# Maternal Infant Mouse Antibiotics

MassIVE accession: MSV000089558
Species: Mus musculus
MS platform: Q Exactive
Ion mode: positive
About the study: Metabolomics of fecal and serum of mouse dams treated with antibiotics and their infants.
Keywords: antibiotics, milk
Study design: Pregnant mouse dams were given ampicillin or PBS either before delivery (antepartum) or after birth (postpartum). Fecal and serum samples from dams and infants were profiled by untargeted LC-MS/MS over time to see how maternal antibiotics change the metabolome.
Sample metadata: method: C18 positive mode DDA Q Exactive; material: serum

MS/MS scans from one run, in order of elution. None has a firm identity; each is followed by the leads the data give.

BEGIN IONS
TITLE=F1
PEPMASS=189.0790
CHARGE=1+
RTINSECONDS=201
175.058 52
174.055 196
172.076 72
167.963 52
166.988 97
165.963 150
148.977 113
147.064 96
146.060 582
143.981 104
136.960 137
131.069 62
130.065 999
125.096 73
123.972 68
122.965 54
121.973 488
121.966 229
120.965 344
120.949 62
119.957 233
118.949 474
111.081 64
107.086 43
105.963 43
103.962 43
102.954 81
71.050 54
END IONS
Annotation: Fragments with one fitting formula: 130.065 C9H8N+, 125.096 C8H13O+, 111.081 C7H11O+, 71.050 C4H7O+.

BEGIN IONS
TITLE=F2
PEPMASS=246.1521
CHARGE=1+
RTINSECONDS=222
246.152 999 C12H24NO2S+ (precursor)
229.144 175
229.126 767 C12H21O2S+ (loss of NH3)
227.184 168
222.931 93
211.133 104
204.967 98
200.147 239 C11H22NS+ (loss of CH2O2)
193.123 99
176.972 267
165.128 113 C11H17O+ (loss of CH7NOS)
147.117 99 C11H15+ (loss of CH9NO2S)
143.070 101
142.159 605 C9H20N+
128.951 98
125.096 135 C8H13O+
124.087 966
123.117 106 C9H15+
105.001 109 C3H5O2S+
97.065 110 C6H9O+
95.086 166 C7H11+
87.026 267 C4H7S+
83.086 244 C6H11+
81.070 433 C6H9+
76.022 115 C2H6NS+
69.070 308 C5H9+
67.055 213 C5H7+
58.996 141 C2H3S+
END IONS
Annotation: The ion is C12H24NO2S+.

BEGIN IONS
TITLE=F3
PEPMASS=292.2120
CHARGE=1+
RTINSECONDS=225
275.185 38
274.181 35
258.178 173
257.175 999 C14H25O4+ (loss of H2O + NH3)
239.164 26
221.154 30
190.116 51
189.112 440 C9H17O4+
172.105 31
171.138 52 C10H19O2+
171.102 220
153.091 35
143.107 26
135.081 36
126.100 34
125.096 292 C8H13O+
107.086 66 C8H11+
105.070 145 C8H9+
97.101 200 C7H13+
83.086 55 C6H11+
81.070 24
69.070 156 C5H9+
59.050 38
55.055 32
END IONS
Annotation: [M+NH4]+ of C14H26O5; best candidate, uncertain: neopentyl glycol azelate, CC(C)(CO)COC(=O)CCCCCCCC(=O)O.
Possible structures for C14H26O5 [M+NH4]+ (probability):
neopentyl glycol azelate, CC(C)(CO)COC(=O)CCCCCCCC(=O)O 0.54
9-(5-hydroxypentoxy)-9-oxononanoic acid, O=C(O)CCCCCCCC(=O)OCCCCCO 0.04
none of these 0.42
